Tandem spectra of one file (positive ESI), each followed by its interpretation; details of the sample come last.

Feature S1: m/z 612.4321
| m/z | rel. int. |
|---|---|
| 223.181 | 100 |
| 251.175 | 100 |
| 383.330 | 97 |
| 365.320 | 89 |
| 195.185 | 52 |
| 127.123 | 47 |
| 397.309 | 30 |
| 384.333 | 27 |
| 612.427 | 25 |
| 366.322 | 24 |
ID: Low-mass fragments fit 127.123 C7H15N2+. tR 320 s.

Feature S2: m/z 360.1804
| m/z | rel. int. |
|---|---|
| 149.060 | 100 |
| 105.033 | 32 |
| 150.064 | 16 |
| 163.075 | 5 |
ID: Tentative composition C20H26NO5+. tR 363 s.
Assigned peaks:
105.033 C7H5O+
149.060 C9H9O2+
163.075 C10H11O2+ (C10H15NO3 lost)

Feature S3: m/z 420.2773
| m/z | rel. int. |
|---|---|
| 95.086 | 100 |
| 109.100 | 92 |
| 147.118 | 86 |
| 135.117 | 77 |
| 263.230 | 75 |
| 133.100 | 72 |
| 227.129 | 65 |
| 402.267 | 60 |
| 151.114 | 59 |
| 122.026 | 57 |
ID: Tentative composition C24H38NO5+. tR 316 s.
Assigned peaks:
95.086 C7H11+
109.100 C8H13+
133.100 C10H13+
135.117 C10H15+
147.118 C11H15+
227.129 C12H19O4+ (C12H19NO lost)
402.267 C24H36NO4+ (H2O lost)

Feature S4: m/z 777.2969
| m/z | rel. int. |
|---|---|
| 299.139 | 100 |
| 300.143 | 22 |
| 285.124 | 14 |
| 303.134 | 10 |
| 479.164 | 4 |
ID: C39H45N4O13+; most likely C39H44N4O13 as [M+H]+. No structure assigned. tR 289 s.
Assigned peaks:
285.124 C16H17N2O3+
299.139 C17H19N2O3+
303.134 C16H19N2O4+

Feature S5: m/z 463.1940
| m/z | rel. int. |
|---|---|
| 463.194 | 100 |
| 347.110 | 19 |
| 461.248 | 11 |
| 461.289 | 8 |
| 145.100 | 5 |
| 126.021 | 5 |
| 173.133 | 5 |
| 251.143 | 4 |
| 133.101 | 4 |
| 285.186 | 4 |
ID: Tentative composition C22H32NaO9+. A better scan would help confirm this. tR 323 s.
Assigned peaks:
133.101 C10H13+
145.100 C11H13+
173.133 C13H17+
251.143 C18H19O+
285.186 C19H25O2+ (C3H7NaO7 lost)
347.110 C16H20NaO7+ (C6H12O2 lost)
463.194 precursor

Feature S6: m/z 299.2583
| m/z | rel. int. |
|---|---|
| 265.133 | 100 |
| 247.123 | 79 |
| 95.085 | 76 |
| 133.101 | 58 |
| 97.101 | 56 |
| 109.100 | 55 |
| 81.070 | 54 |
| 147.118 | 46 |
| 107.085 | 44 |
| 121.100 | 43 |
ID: Tentative composition C18H35O3+. tR 338 s.
Assigned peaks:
81.070 C6H9+
95.085 C7H11+
97.101 C7H13+
107.085 C8H11+ (C10H24O3 lost)
109.100 C8H13+ (C10H22O3 lost)
121.100 C9H13+ (C9H22O3 lost)
133.101 C10H13+ (C8H22O3 lost)
147.118 C11H15+ (C7H20O3 lost)

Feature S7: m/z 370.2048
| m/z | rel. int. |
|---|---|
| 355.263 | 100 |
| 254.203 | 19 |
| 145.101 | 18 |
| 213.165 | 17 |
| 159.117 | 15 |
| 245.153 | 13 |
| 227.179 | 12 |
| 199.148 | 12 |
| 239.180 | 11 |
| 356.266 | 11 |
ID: Ion formula C19H32NO4S+; adduct and structure open. A better scan would help confirm this. Much of the strong signal is not assigned to this ion. tR 313 s.

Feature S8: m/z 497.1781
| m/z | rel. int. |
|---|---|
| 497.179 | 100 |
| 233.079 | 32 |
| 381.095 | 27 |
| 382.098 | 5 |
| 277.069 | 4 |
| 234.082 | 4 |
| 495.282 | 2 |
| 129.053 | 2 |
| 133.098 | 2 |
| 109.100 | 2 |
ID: C25H30NaO9+; most likely C25H30O9 as [M+Na]+. No structure assigned. tR 342 s.
Assigned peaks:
109.100 C8H13+
129.053 C4H10NaO3+
381.095 C19H18NaO7+ (C6H12O2 lost)
497.179 precursor

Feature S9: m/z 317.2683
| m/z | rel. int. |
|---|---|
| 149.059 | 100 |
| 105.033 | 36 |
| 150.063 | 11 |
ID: C18H37O4+; most likely C18H36O4 as [M+H]+. No structure assigned. tR 375 s.

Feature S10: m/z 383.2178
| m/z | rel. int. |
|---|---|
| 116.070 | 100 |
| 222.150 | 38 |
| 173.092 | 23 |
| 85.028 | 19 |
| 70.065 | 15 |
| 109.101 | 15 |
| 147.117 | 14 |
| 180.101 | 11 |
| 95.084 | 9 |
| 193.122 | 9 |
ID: C19H31N2O6+; most likely C19H30N2O6 as [M+H]+. No structure assigned. Class: Carboxylic acids and derivatives. tR 288 s.
Assigned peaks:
70.065 C4H8N+
85.028 C4H5O2+
95.084 C7H11+
109.101 C8H13+
116.070 C5H10NO2+
147.117 C11H15+
173.092 C7H13N2O3+
180.101 C10H14NO2+
193.122 C12H17O2+ (C7H14N2O4 lost)
222.150 C13H20NO2+ (C6H11NO4 lost)

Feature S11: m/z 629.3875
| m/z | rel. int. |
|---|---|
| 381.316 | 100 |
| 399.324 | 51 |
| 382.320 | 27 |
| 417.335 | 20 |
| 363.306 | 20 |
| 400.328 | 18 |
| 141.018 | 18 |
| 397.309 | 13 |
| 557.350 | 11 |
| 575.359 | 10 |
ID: C33H57O11+; most likely C33H56O11 as [M+H]+. No structure assigned. tR 302 s.

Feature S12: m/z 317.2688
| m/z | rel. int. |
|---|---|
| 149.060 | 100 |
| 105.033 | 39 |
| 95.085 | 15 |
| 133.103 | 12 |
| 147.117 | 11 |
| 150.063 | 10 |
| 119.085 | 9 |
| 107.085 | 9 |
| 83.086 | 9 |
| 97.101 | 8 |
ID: Ion formula C18H37O4+; adduct and structure open. tR 340 s.

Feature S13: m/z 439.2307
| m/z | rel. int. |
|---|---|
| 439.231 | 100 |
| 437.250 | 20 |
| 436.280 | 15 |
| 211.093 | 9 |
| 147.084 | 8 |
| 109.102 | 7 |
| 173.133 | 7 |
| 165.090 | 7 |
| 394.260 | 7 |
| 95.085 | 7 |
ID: Low-mass fragments fit 173.133 C13H17+, 109.102 C8H13+. tR 312 s.

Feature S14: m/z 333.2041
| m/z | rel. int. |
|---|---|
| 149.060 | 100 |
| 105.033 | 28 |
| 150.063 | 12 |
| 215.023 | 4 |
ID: C18H30NaO4+; most likely C18H30O4 as [M+Na]+. No structure assigned. This ion alone may not settle the call. tR 368 s.
Assigned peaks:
105.033 C7H5O+
149.060 C9H9O2+ (C9H21NaO2 lost)

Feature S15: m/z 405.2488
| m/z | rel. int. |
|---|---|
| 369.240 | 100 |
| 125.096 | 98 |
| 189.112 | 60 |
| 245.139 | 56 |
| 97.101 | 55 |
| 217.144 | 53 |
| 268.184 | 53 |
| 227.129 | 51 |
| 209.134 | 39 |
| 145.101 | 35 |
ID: Ion formula C20H37O8+; adduct and structure open. A better scan would help confirm this. tR 284 s.
Assigned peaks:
97.101 C7H13+
125.096 C8H13O+
145.101 C11H13+
189.112 C9H17O4+
209.134 C16H17+ (C4H20O8 lost)
217.144 C11H21O4+ (C9H16O4 lost)
227.129 C12H19O4+ (C8H18O4 lost)
245.139 C12H21O5+ (C8H16O3 lost)

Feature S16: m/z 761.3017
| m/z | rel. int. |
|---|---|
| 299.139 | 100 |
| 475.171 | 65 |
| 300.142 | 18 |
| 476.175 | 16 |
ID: [M+H]+ of C39H44N4O12; a weak lead is Bilirubin glucuronide, C=CC1=C(C)C(=Cc2[nH]c(Cc3[nH]c(C=C4NC(=O)C(C)=C4C=C)c(C)c3CCC(=O)O)c(CCC(=O)OC3OC(C(=O)O)C(O)C(O)C3O)c2C)NC1=O or something close to it. Class: Tetrapyrroles and derivatives. tR 329 s.
Assigned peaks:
299.139 C17H19N2O3+
Possible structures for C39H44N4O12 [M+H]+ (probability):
Bilirubin glucuronide, C=CC1=C(C)C(=Cc2[nH]c(Cc3[nH]c(C=C4NC(=O)C(C)=C4C=C)c(C)c3CCC(=O)O)c(CCC(=O)OC3OC(C(=O)O)C(O)C(O)C3O)c2C)NC1=O: 0.23
mono(glucosyluronic acid)bilirubin, C=CC1=C(C)C(=Cc2[nH]c(Cc3[nH]c(C=C4NC(=O)C(C)=C4C=C)c(C)c3CCC(=O)OC3OC(C(=O)O)C(O)C(O)C3O)c(CCC(=O)O)c2C)NC1=O: 0.21
C=CC1=C(C)C(=Cc2[nH]c(Cc3[nH]c(C=C4NC(=O)C(C)=C4C=C)c(C)c3CCC(=O)O)c(CCC(=O)OC3C(O)C(O)OC(C(=O)O)C3O)c2C)NC1=O: 0.03
C=CC1=C(C)C(=Cc2[nH]c(Cc3[nH]c(C=C4NC(=O)C(C)=C4C=C)c(C)c3CCC(=O)O)c(CCC(=O)OC3C(O)OC(C(=O)O)C(O)C3O)c2C)NC1=O: 0.03
other: 0.50

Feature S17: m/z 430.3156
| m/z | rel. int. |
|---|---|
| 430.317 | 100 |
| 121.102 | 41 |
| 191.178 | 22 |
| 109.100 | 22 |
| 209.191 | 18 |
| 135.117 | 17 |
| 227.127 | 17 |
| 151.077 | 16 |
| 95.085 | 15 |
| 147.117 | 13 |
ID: Ion formula C23H44NO6+; adduct and structure open. A better scan would help confirm this. tR 311 s.
Assigned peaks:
95.085 C7H11+
121.102 C9H13+
135.117 C10H15+
147.117 C11H15+
191.178 C14H23+
209.191 C14H25O+
227.127 C12H19O4+
430.317 precursor

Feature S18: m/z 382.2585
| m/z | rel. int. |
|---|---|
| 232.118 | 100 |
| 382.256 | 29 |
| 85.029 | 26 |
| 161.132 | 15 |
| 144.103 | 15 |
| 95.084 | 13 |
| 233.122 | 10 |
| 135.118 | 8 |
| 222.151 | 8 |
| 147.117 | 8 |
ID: A weak lead: CAR 14:3;O, C21H35NO5, [M+H]+. tR 301 s.
Assigned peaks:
85.029 C4H5O2+
95.084 C7H11+
135.118 C10H15+
144.103 C7H14NO2+
147.117 C11H15+
161.132 C12H17+
222.151 C13H20NO2+ (C8H16O3 lost)
232.118 C10H18NO5+ (C11H18 lost)
382.256 precursor

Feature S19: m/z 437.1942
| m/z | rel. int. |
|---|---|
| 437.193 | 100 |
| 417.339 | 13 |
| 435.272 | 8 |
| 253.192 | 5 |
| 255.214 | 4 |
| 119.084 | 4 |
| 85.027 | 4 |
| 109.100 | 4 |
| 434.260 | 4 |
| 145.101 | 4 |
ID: Tentative composition C24H30NaO6+. A better scan would help confirm this. tR 349 s.

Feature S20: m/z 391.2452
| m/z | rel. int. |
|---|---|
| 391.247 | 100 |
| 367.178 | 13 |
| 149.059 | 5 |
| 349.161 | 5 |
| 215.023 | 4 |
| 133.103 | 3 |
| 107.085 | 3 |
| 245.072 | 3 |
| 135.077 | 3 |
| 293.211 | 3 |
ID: Tentative composition C23H35O5+. A better scan would help confirm this. tR 378 s.

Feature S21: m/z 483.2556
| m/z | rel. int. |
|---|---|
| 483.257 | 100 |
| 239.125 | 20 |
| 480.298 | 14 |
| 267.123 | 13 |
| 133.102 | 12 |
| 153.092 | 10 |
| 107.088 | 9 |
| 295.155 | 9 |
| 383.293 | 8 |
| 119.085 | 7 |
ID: C23H40NaO9+; most likely C23H40O9 as [M+Na]+. No structure assigned. A better scan would help confirm this. tR 347 s.
Assigned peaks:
119.085 C9H11+
133.102 C10H13+
153.092 C9H13O2+
239.125 C11H20NaO4+
267.123 C14H19O5+
295.155 C16H23O5+ (C7H17NaO4 lost)
483.257 precursor

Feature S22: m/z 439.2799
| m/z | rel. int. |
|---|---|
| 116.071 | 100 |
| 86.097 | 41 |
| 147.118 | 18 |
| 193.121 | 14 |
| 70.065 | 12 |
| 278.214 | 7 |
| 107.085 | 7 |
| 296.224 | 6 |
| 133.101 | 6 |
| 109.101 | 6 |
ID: Tentative composition C23H39N2O6+. tR 343 s.
Assigned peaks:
70.065 C4H8N+
86.097 C5H12N+
107.085 C8H11+
109.101 C8H13+
116.071 C5H10NO2+
133.101 C10H13+
193.121 C12H17O2+
Possible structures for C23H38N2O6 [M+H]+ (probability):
CCC(C)C(NC(=O)CC1CCC(=O)C1CCCCCO)C(=O)N1CCCC1C(=O)O (in silico): 0.17
other: 0.83

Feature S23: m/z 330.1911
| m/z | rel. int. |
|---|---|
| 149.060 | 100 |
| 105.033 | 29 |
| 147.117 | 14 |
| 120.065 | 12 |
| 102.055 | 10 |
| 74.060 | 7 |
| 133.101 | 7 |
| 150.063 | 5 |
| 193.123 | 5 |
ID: C16H28NO6+; most likely C16H24O6 as [M+NH4]+. No structure assigned. tR 286 s.
Assigned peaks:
105.033 C7H5O+
133.101 C10H13+ (C6H15NO6 lost)
147.117 C11H15+ (C5H13NO6 lost)
149.060 C9H9O2+ (C7H19NO4 lost)
193.123 C12H17O2+ (C4H11NO4 lost)
Possible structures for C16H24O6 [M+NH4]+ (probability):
2-[2-[2-(2-methoxyethoxy)ethoxy]ethoxy]ethyl benzoate, COCCOCCOCCOCCOC(=O)c1ccccc1: 0.46
other: 0.54

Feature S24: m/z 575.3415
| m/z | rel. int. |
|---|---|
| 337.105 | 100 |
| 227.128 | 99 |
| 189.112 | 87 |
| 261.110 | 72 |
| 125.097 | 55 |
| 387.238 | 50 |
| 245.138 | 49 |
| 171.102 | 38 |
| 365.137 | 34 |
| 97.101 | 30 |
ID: Tentative composition C29H51O11+. tR 345 s.
Assigned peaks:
97.101 C7H13+
125.097 C8H13O+
171.102 C9H15O3+
189.112 C9H17O4+
227.128 C12H19O4+
245.138 C12H21O5+
387.238 C20H35O7+ (C9H16O4 lost)

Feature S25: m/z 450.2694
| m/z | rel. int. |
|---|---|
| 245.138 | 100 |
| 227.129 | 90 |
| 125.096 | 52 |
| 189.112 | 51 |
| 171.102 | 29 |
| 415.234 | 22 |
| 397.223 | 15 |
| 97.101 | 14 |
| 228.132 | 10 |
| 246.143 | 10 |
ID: Tentative composition C21H40NO9+. tR 290 s.
Assigned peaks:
97.101 C7H13+
125.096 C8H13O+
171.102 C9H15O3+
189.112 C9H17O4+
227.129 C12H19O4+
245.138 C12H21O5+
397.223 C21H33O7+ (2 H2O + NH3 lost)
415.234 C21H35O8+ (H2O + NH3 lost)

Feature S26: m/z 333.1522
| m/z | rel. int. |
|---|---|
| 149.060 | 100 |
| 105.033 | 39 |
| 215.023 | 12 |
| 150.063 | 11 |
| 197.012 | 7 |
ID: Tentatively Diethylene glycol dibenzoate, O=C(OCCOCCOC(=O)c1ccccc1)c1ccccc1 (C18H18O5, [M+NH4]+). The selected precursor is its M+1 isotope peak. tR 365 s.

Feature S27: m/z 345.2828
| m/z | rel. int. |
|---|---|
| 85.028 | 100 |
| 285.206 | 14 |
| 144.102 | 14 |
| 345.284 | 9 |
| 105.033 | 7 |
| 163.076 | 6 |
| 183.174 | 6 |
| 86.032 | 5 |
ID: Tentative composition C19H38NO4+. The selected precursor is its M+1 isotope peak. tR 343 s.

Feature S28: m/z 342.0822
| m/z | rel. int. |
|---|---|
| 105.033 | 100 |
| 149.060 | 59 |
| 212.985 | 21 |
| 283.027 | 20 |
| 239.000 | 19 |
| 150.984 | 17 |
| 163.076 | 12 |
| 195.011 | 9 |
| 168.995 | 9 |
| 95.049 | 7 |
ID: Likely calcium adduct ion: CaC17H19N2OCl+. tR 361 s.

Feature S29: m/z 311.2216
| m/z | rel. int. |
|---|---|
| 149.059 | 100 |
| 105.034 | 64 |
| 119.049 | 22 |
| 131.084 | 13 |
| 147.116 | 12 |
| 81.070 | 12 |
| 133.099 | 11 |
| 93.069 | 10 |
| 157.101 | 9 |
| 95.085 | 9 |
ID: Ion formula C18H31O4+; adduct and structure open. A better scan would help confirm this. tR 329 s.
Assigned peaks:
81.070 C6H9+
93.069 C7H9+
95.085 C7H11+
105.034 C7H5O+
119.049 C8H7O+ (C10H24O3 lost)
147.116 C11H15+ (C7H16O4 lost)
149.059 C9H9O2+ (C9H22O2 lost)
157.101 C12H13+ (C6H18O4 lost)

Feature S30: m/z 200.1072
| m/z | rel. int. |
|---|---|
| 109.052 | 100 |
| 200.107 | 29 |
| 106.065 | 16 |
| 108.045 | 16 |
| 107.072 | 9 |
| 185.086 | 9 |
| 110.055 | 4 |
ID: [M+H]+ of C13H13NO; a weak lead is 3-(4-methylanilino)phenol, Cc1ccc(Nc2cccc(O)c2)cc1 or something close to it. tR 306 s.
Assigned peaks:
106.065 C7H8N+ (C6H6O lost)
108.045 C6H6NO+ (C7H8 lost)
200.107 precursor

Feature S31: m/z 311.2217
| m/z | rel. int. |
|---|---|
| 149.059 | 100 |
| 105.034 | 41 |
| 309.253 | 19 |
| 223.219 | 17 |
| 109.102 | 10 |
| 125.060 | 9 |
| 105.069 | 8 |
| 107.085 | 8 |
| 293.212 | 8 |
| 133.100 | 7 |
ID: Ion formula C18H31O4+; adduct and structure open. A better scan would help confirm this. tR 298 s.
Assigned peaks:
105.034 C7H5O+
105.069 C8H9+
107.085 C8H11+
109.102 C8H13+
125.060 C7H9O2+ (C11H22O2 lost)
133.100 C10H13+ (C8H18O4 lost)
149.059 C9H9O2+ (C9H22O2 lost)
293.212 C18H29O3+ (H2O lost)

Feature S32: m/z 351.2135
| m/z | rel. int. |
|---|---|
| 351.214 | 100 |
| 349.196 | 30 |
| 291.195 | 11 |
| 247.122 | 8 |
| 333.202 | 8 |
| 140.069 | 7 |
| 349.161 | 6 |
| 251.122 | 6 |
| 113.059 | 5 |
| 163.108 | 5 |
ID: Ion formula C20H31O5+; adduct and structure open. A better scan would help confirm this. tR 333 s.

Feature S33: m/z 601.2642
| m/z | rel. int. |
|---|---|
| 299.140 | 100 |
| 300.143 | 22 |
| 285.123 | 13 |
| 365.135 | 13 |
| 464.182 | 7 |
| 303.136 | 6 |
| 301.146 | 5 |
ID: C33H37N4O7+; most likely C33H36N4O7 as [M+H]+. No structure assigned. tR 310 s.
Assigned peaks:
285.123 C16H17N2O3+
299.140 C17H19N2O3+
365.135 C17H21N2O7+
Possible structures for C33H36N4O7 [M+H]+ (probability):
C=CC1=C(C)C(=Cc2[nH]c(Cc3[nH]c(C=C4NC(=O)C(C)=C4C=C)c(C)c3CCC(=O)O)c(CCC(=O)O)c2C)[NH+]([O-])C1=O: 0.10
C=CC1=C(C)C(=Cc2[nH]c(Cc3[nH]c(C=C4NC(=O)C(C)=C4C4CO4)c(C)c3CCC(=O)O)c(CCC(=O)O)c2C)NC1=O (in silico): 0.07
C=CC1=C(C)C(=O)NC1=Cc1[nH]c(Cc2[nH]c(C=C3NC(=O)C(C4CO4)=C3C)c(C)c2CCC(=O)O)c(CCC(=O)O)c1C (in silico): 0.03
other: 0.80

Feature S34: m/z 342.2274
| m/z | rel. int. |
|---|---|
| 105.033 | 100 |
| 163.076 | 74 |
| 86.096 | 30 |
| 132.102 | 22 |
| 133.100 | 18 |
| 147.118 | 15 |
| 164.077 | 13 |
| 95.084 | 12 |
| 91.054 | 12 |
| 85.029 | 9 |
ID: Tentative composition C18H32NO5+. tR 351 s.
Assigned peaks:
85.029 C4H5O2+
86.096 C5H12N+
91.054 C7H7+
105.033 C7H5O+
132.102 C6H14NO2+
133.100 C10H13+
147.118 C11H15+ (C7H17NO5 lost)
163.076 C10H11O2+ (C8H21NO3 lost)

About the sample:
Sample origin: Homo sapiens
Acquired on: maXis
Preparation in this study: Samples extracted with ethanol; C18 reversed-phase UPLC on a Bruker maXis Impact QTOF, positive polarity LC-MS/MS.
Method: C18 RP-UPLC maXis Impact positive mode
Material: feces
Clinical group: healthy late preterm infant
